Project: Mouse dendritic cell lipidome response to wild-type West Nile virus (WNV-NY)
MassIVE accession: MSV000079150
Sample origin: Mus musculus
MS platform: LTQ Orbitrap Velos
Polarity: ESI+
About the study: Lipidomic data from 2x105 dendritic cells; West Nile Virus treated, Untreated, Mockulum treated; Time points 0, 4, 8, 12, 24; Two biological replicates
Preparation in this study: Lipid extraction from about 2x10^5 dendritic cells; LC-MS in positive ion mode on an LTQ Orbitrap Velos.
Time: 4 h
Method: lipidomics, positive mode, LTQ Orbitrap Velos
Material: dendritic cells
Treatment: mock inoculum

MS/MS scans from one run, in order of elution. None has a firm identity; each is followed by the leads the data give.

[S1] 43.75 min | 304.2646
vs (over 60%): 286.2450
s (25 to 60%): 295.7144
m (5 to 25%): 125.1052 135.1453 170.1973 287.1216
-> Ion formula probably C18H35NNaO+. Another ion of the same compound would help confirm this.

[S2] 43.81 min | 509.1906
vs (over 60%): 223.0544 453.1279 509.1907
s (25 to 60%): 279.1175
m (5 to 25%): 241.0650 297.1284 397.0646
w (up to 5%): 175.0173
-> Likely metal adduct ion. Confidence 0.66.

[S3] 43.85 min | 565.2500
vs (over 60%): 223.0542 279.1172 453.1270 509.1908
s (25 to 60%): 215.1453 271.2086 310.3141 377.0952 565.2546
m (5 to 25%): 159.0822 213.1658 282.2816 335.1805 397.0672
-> Ion formula probably C29H43O7P2+. Confidence 0.58.
Annotated peaks: m/z 159.0822 C11H11O+; m/z 213.1658 C16H21+; m/z 215.1453 C15H19O+; m/z 223.0542 C11H12O3P+; m/z 271.2086 C19H27O+; m/z 279.1172 C15H20O3P+; m/z 377.0952 C15H23O7P2+ (loss of C14H20); m/z 397.0672 C17H19O7P2+ (loss of C12H24); m/z 453.1270 C21H27O7P2+ (loss of C8H16); m/z 509.1908 C25H35O7P2+ (loss of C4H8); m/z 565.2546 C29H43O7P2+ precursor
